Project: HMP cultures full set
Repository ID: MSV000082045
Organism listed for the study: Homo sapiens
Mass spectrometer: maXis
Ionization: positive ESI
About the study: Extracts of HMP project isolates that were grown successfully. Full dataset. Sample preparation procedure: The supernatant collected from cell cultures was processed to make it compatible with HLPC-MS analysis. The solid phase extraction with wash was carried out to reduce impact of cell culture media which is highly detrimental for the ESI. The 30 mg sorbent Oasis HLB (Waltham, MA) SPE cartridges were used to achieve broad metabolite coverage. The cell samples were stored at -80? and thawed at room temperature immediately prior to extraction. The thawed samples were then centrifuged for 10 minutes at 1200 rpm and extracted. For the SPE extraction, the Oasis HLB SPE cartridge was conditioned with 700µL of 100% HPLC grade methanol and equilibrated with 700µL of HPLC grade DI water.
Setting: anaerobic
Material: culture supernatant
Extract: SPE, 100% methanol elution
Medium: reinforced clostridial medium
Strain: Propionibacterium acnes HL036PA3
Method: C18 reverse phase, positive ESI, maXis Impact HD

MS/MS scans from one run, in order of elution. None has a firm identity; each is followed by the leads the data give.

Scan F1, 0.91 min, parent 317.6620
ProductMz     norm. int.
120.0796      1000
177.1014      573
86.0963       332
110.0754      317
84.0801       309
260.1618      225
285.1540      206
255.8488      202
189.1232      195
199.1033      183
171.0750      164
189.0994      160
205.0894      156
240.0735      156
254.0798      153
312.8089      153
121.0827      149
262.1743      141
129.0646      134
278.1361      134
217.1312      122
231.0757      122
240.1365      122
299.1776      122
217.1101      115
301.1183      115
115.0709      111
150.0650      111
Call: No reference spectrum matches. Formula: undetermined. Small ions: 86.0963 C5H12N+, 84.0801 C5H10N+.

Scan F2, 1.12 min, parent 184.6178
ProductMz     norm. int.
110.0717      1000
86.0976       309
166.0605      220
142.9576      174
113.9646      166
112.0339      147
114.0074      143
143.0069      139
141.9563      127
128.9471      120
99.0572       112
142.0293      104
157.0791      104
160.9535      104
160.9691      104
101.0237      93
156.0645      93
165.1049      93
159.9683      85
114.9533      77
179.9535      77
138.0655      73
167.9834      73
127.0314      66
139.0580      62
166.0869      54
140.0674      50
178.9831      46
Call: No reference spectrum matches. Formula: undetermined.

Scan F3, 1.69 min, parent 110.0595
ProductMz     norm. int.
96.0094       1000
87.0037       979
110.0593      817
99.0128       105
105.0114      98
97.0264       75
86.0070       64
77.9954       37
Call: Tentative composition C6H8NO+. A better scan would help confirm this. Some main peaks are unassigned, so the spectrum may be mixed.

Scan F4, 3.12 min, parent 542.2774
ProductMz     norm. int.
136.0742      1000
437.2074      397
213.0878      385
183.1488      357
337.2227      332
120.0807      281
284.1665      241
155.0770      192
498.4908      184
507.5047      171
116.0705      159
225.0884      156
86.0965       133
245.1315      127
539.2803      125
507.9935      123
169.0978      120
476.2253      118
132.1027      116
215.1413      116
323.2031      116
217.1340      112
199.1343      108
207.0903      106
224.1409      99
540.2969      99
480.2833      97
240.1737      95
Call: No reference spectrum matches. Formula: undetermined. Small ions: 132.1027 C6H14NO2+, 120.0807 C8H10N+, 116.0705 C5H10NO2+, 86.0965 C5H12N+.

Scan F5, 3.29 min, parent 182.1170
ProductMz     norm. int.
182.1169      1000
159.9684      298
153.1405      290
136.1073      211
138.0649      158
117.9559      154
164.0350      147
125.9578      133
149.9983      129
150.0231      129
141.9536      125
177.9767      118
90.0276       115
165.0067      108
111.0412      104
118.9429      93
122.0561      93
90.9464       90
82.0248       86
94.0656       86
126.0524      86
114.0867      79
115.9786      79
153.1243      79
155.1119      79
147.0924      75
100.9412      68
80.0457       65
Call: Tentative composition C10H16NO2+. Some main peaks are unassigned, so the spectrum may be mixed.

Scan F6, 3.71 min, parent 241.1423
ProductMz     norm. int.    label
181.1209      1000          C11H17O2+ (C2H4O2 lost)
87.0806       494           C5H11O+ (C8H10O3 lost)
155.0669      272
182.1230      246
173.0756      217
81.0693       127           C6H9+ (C7H12O4 lost)
141.1292      98
83.0877       90
79.0535       84            C6H7+ (C7H14O4 lost)
124.1111      84
132.1040      84
112.0807      69
218.9981      66
154.9999      64
112.1161      58
117.0684      58            C9H9+ (C4H12O4 lost)
152.0434      55
196.1173      55
209.0529      55
123.0757      52
127.0774      49
181.0794      49
111.0806      40            C7H11O+ (C6H10O3 lost)
179.1750      40
135.1176      32
Call: Tentative composition C13H21O4+. A better scan would help confirm this.

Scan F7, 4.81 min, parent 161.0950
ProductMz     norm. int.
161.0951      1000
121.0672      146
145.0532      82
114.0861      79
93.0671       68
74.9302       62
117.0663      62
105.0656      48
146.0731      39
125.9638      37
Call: Composition C11H13O+; not identified further. A better scan would help confirm this.

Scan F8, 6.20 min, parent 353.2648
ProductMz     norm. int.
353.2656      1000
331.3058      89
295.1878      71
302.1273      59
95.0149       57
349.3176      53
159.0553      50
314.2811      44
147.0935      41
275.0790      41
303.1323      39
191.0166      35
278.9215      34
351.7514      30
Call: Composition C19H38NaO4+; not identified further. Another ion of the same compound would help confirm this.

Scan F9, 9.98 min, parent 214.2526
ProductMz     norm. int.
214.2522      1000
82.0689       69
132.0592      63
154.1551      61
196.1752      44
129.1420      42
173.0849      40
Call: Tentative composition C14H32N+.

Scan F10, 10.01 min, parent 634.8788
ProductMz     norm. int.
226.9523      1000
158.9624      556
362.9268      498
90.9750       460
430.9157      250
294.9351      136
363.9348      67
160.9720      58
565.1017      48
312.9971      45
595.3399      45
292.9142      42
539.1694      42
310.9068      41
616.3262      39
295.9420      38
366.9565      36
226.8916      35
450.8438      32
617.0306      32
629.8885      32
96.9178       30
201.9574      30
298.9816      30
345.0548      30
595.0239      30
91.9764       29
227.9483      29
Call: Likely inorganic or metal-containing ion.
